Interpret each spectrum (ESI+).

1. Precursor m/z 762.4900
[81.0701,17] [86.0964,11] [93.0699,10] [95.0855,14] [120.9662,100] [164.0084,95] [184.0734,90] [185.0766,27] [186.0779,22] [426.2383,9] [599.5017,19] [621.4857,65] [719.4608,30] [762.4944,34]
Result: By mass alone: 95.0855 C7H11+, 86.0964 C5H12N+, 81.0701 C6H9+. No confident formula. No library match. Retention 327 s.

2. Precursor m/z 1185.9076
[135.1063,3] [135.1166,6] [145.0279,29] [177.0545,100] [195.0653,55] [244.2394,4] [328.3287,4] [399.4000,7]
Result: C78H121O8+; most likely C39H60O4 as [2M+H]+. No structure assigned. This ion alone may not settle the call. Retention 439 s.

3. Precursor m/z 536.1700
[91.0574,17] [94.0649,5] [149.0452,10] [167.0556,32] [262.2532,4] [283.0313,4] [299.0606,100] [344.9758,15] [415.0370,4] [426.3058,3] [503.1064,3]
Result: Reads as siloxane background ion. Retention 405 s.

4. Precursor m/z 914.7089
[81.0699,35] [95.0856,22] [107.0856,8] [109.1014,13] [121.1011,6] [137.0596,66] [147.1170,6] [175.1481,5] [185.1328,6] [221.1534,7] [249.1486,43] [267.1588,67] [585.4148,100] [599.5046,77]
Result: By mass alone: 109.1014 C8H13+, 95.0856 C7H11+, 81.0699 C6H9+. No confident formula. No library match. Retention 368 s.

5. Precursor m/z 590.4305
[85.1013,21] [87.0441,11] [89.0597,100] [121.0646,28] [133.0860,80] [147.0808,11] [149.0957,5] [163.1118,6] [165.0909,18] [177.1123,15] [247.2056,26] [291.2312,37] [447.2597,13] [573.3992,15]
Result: By mass alone: 133.0860 C6H13O3+, 121.0646 C8H9O+, 89.0597 C4H9O2+. Often a marker: 133.0860 (polyethylene glycol unit), 89.0597 (polyethylene glycol unit); isomers are possible. No confident formula. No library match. Retention 323 s.

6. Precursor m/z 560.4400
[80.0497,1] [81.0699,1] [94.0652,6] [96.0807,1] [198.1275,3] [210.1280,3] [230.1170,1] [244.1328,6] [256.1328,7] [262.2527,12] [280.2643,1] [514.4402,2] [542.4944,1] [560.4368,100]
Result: By mass alone: 94.0652 C6H8N+, 81.0699 C6H9+. Ranked ion formulas (unconfirmed): C33H58N3O4+, score 0.09. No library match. Retention 334 s.

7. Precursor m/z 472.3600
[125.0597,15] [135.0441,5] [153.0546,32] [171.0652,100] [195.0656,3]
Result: By mass alone: 153.0546 C8H9O3+, 125.0597 C7H9O2+. Ranked ion formulas (unconfirmed): C24H51NNaO6+, score 0.10. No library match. Retention 355 s.

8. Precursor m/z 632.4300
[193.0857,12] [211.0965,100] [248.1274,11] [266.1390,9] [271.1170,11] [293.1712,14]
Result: Ranked ion formulas (unconfirmed): C32H62N3O7S+, score 0.31. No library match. Retention 350 s.

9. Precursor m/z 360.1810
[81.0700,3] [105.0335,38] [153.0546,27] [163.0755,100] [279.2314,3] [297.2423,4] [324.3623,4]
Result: Ion formula probably C20H26NO5+. Retention 319 s.

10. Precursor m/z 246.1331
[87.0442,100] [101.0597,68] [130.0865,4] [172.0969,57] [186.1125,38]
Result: Losses from the precursor: C2H4O2 to 186.1125. C11H20NO5+; most likely C11H19NO5 as [M+H]+. No structure assigned. Likely class: Carboxylic acids and derivatives. Retention 410 s.
Candidates for C11H19NO5 [M+H]+, with the chance of each: CCC(=O)OCCN(CCOC(C)=O)C(C)=O (in silico) (0.14); CCC(=O)N(CCOC(C)=O)CCOC(C)=O (in silico) (0.05); none of these (0.81)

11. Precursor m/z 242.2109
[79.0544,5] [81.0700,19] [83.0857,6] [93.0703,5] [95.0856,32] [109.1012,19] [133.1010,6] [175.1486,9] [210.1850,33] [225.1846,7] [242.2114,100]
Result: Losses from the precursor: NH3 to 225.1846, CH4O to 210.1850. [M+H]+ of C14H27NO2; a weak lead is methyl (Z)-13-aminotridec-8-enoate, COC(=O)CCCCCCC=CCCCCN or something close to it. Retention 241 s.
Candidates for C14H27NO2 [M+H]+, with the chance of each: methyl (Z)-13-aminotridec-8-enoate, COC(=O)CCCCCCC=CCCCCN (0.61); methyl (1R,2S)-2-aminocyclododecane-1-carboxylate, COC(=O)C1CCCCCCCCCCC1N (0.05); none of these (0.34)

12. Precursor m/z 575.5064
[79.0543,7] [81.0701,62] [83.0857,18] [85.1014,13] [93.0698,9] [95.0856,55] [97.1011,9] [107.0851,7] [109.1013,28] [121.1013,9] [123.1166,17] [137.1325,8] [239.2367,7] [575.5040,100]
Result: C37H67O4+; most likely C37H68O5 as [M+H-H2O]+. No structure assigned. Likely class: Glycerolipids. Retention 463 s.

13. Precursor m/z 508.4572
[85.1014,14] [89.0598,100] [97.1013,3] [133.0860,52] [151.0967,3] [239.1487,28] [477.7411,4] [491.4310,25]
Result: Losses from the precursor: NH3 to 491.4310. [M+NH4]+ of C28H58O6; a weak lead is 2-[2-[2-[2-(2-octadecoxyethoxy)ethoxy]ethoxy]ethoxy]ethanol, CCCCCCCCCCCCCCCCCCOCCOCCOCCOCCOCCO or something close to it. Likely class: Organooxygen compounds. Retention 373 s.
Candidates for C28H58O6 [M+NH4]+, with the chance of each: 2-[2-[2-[2-(2-octadecoxyethoxy)ethoxy]ethoxy]ethoxy]ethanol, CCCCCCCCCCCCCCCCCCOCCOCCOCCOCCOCCO (0.59); none of these (0.41)

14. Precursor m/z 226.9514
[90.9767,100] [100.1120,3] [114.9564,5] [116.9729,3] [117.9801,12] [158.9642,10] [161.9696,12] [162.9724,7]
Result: Reads as inorganic or metal-containing ion. Retention 464 s.

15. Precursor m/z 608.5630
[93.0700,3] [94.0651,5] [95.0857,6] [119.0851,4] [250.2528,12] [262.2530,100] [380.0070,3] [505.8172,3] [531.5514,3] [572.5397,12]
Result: By mass alone: 95.0857 C7H11+. Ranked ion formulas (unconfirmed): C38H74NO4+, score 0.54. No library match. Retention 385 s.

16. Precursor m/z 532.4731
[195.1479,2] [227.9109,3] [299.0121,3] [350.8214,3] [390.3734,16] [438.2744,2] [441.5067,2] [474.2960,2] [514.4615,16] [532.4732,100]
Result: Losses from the precursor: H2O to 514.4615. Ion formula probably C34H62NO3+. Retention 385 s.

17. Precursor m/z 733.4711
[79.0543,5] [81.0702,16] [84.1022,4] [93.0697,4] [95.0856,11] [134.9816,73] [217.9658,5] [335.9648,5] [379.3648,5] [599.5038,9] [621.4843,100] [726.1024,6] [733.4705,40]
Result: By mass alone: 95.0856 C7H11+, 81.0702 C6H9+. No confident formula. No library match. Retention 433 s.

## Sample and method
Mass spectrometer: Q-Exactive
Run type: blank
Study: Corn Time Laps II
Tags: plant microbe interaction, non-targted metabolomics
